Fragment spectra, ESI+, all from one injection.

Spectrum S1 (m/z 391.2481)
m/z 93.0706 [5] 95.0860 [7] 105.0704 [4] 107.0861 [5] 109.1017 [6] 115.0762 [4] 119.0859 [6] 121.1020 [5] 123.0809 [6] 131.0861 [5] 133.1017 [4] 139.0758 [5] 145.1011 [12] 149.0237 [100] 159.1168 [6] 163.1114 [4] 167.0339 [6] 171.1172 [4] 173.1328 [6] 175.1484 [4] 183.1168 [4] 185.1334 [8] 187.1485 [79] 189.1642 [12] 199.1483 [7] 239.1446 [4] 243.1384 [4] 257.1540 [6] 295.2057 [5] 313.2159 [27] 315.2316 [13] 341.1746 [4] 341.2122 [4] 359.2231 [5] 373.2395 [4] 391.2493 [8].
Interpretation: Tentative composition C21H36NaO5+. A better scan would help confirm this. It comes off at 342 s.
Chance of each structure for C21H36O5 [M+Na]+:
- CCCCCCCc1ccc(OCCOCCOCCOCCO)cc1 (in silico): 9%
- OCCCCCCCCCc1ccc(OCCOCCOCCO)cc1 (in silico): 5%
- something else: 86%

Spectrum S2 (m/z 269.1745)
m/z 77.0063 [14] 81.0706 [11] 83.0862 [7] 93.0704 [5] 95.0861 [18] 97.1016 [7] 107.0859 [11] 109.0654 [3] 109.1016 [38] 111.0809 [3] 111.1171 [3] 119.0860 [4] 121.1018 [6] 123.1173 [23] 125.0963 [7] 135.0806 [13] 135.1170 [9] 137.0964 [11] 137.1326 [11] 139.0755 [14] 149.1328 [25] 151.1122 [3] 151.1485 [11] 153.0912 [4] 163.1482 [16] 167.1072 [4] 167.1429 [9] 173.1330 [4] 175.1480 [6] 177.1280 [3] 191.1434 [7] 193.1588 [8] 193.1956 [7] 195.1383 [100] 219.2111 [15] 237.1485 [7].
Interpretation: Neutral losses: C5H8O4 to 137.1326, C6H10O4 to 123.1173. Main product ions: 195.1383 C12H19O2+, 149.1328 C11H17+, 123.1173 C9H15+, 109.1016 C8H13+. Ion C15H25O4+, likely [M+H]+ of C15H24O4; structure open. It comes off at 332 s.

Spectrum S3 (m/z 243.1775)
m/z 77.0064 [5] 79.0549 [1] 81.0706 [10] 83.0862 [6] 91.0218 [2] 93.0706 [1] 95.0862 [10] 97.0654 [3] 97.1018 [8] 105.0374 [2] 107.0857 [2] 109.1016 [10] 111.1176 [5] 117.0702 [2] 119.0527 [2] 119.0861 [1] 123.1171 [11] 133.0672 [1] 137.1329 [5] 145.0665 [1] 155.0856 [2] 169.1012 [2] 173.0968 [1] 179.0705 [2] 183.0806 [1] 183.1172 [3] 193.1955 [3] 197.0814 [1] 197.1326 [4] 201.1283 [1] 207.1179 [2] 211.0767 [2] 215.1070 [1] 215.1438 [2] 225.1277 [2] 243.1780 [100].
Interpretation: Fragments: 123.1171 C9H15+, 109.1016 C8H13+, 97.1018 C7H13+, 95.0862 C7H11+, 83.0862 C6H11+, 81.0706 C6H9+. Ion C14H27OS+, likely [M+H]+ of C14H26OS; structure open. It comes off at 324 s.

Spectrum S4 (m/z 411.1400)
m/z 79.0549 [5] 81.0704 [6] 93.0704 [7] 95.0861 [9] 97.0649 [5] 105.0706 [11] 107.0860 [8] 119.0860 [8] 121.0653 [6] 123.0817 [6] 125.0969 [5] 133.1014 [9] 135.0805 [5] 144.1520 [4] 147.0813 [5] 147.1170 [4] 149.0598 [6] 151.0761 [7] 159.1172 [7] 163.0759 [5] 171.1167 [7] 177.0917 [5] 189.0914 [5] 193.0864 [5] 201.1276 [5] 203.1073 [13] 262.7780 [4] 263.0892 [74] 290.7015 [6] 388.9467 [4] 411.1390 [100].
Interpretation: Fragments with one fitting formula: 133.1014 C10H13+, 105.0706 C8H9+, 95.0861 C7H11+. Tentative formulas, best first: C18H23N2O9+ (96% of fragment height). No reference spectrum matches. It comes off at 341 s.

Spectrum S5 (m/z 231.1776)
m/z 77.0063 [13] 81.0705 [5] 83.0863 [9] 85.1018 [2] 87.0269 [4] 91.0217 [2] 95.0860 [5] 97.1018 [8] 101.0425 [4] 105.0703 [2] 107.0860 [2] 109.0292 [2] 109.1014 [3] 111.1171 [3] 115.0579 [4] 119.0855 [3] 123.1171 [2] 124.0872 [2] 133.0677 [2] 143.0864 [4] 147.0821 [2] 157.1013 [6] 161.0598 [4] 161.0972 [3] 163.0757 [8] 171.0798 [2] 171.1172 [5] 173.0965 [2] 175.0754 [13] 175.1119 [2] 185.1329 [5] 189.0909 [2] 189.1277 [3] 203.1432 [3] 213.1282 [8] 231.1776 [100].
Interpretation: The ion is C13H27OS+. A better scan would help confirm this. It comes off at 337 s.

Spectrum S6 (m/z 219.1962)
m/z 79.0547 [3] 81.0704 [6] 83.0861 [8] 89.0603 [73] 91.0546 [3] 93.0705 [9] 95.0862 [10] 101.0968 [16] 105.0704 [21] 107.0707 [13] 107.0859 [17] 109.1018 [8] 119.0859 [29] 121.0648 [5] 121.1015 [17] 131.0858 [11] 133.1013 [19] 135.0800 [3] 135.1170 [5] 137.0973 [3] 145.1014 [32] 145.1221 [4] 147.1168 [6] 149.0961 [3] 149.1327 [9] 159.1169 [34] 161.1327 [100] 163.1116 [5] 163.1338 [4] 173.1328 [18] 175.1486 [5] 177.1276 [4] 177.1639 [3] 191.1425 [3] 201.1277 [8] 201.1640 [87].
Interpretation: Fragment formulas: 121.1015 C9H13+, 107.0859 C8H11+. Ion C12H27O3+, likely [M+H]+ of C12H26O3; structure open. Some main peaks are unassigned, so the spectrum may be mixed. It comes off at 341 s.

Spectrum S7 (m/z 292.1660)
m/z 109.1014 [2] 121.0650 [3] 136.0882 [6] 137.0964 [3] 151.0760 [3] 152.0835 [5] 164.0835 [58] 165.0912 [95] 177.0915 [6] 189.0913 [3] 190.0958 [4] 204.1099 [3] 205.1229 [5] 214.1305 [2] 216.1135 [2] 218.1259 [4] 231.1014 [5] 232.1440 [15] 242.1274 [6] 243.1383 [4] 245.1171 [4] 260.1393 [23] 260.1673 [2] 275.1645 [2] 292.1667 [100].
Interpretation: Neutral losses: CH4O to 260.1393, C2H4O2 to 232.1440. Fragments: 260.1393 C14H18N3O2+, 232.1440 C13H18N3O+, 205.1229 C13H17O2+, 177.0915 C11H13O2+, 165.0912 C10H13O2+, 136.0882 C7H10N3+. Ion C15H22N3O3+, likely [M+H]+ of C15H21N3O3; structure open. It comes off at 326 s.

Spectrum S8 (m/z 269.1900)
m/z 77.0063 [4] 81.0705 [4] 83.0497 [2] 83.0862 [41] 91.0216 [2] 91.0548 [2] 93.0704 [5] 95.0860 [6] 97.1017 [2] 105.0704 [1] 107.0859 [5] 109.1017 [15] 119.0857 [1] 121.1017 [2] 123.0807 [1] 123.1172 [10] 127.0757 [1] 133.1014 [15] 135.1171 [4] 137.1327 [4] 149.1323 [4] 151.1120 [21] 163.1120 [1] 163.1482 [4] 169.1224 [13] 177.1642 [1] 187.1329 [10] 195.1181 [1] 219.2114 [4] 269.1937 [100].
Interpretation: Tentative formulas, best first: C19H25O+ (78% of fragment height). If C19H25O+: fragments: 151.1120 C10H15O+, 133.1014 C10H13+, 109.1017 C8H13+, 83.0862 C6H11+. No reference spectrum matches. It comes off at 339 s.

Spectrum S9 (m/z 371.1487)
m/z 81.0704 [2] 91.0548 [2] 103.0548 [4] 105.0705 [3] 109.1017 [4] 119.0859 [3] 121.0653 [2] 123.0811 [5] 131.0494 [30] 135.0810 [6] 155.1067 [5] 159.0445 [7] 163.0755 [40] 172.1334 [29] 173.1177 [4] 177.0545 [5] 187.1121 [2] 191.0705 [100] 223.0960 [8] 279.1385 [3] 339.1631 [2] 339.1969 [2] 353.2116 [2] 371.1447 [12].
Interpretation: The ion is C21H23O6+. A better scan would help confirm this. It comes off at 341 s.

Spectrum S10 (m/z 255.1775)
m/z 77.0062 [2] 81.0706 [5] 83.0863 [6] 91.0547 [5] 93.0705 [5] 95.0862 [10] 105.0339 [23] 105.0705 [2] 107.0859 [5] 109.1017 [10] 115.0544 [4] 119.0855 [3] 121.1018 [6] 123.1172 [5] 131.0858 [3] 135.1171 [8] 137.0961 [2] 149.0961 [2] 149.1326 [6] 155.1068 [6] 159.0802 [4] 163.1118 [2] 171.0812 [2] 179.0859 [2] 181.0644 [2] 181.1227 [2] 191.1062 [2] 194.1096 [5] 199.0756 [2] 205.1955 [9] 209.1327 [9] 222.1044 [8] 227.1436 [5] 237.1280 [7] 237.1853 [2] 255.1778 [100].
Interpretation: Tentative composition C15H27OS+. A better scan would help confirm this. It comes off at 337 s.

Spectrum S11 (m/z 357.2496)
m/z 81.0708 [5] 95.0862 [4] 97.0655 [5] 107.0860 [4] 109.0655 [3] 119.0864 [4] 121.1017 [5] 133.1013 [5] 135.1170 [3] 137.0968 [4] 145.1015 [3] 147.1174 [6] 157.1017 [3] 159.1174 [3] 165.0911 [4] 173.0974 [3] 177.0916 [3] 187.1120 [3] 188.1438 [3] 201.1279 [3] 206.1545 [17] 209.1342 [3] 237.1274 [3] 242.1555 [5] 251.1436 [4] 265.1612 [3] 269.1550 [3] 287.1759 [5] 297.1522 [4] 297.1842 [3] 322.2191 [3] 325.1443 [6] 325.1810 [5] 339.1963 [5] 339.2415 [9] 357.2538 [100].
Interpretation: Neutral losses: H2O to 339.2415. Fragments with one fitting formula: 147.1174 C11H15+, 133.1013 C10H13+, 81.0708 C6H9+. No formula scored well. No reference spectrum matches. It comes off at 334 s.

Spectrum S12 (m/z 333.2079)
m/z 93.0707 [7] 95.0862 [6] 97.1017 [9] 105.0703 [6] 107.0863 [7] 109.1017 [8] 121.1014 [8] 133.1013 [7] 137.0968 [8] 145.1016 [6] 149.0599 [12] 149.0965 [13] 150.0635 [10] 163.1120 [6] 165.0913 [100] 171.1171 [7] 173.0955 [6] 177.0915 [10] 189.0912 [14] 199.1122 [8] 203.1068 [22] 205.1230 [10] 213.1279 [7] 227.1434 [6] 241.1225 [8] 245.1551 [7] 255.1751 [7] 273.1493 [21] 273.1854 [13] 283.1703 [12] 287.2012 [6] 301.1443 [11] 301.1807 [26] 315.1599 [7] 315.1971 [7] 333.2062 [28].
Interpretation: Fragment formulas: 301.1807 C19H25O3+, 273.1493 C17H21O3+, 203.1068 C13H15O2+, 165.0913 C10H13O2+. Ion C20H29O4+, likely [M+H]+ of C20H28O4; structure open. It comes off at 337 s.

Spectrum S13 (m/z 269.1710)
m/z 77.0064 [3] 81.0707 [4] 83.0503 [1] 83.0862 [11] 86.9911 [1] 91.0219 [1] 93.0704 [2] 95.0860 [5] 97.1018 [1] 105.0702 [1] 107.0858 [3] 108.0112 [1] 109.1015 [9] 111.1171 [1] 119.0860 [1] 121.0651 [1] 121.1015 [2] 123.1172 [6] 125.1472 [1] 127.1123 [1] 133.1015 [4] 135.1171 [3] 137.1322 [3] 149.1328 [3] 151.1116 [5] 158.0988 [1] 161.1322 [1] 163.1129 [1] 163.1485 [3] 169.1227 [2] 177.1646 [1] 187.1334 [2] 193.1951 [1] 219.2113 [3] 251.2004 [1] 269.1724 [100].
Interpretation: Ion C13H26NaO4+, likely [M+Na]+ of C13H26O4; structure open. This ion alone may not settle the call. It comes off at 340 s.

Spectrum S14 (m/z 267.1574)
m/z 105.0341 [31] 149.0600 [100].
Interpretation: Main product ions: 149.0600 C9H9O2+, 105.0341 C7H5O+. Tentatively 2-(2-butoxyethoxy)ethyl benzoate, CCCCOCCOCCOC(=O)c1ccccc1 (C15H22O4, [M+H]+). It comes off at 344 s.
Chance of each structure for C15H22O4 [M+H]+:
- 2-(2-butoxyethoxy)ethyl benzoate, CCCCOCCOCCOC(=O)c1ccccc1: 70%
- something else: 30%

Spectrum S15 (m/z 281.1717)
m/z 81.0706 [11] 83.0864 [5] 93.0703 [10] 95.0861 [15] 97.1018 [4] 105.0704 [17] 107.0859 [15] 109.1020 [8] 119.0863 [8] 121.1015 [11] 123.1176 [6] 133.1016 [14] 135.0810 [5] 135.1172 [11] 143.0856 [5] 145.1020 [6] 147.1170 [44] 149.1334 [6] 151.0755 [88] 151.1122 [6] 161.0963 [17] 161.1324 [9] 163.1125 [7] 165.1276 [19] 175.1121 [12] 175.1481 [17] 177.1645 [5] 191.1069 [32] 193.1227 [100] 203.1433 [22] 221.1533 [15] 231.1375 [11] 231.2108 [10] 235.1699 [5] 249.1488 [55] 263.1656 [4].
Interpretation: Fragments with one fitting formula: 109.1020 C8H13+, 95.0861 C7H11+, 81.0706 C6H9+. No formula scored well. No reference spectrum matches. It comes off at 340 s.

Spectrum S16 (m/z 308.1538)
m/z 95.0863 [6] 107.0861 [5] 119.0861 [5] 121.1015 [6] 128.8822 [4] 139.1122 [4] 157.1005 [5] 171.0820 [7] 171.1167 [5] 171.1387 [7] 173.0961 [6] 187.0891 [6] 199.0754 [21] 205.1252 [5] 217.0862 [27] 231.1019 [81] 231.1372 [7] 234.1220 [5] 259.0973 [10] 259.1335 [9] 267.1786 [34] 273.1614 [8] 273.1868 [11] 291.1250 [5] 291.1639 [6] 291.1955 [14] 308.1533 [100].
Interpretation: Fragments with one fitting formula: 121.1015 C9H13+, 107.0861 C8H11+, 95.0863 C7H11+. No formula scored well. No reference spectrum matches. It comes off at 322 s.

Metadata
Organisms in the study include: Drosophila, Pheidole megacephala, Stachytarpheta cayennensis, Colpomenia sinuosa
Acquired on: Q Exactive
Preparation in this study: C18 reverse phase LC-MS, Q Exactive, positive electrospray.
Sample: material: seawater dissolved organic matter; method: C18 reverse phase, positive mode, Q Exactive; latitude and longitude as deposited: 21.62 N, 158.01 W; extract: methanol (100%)
Study: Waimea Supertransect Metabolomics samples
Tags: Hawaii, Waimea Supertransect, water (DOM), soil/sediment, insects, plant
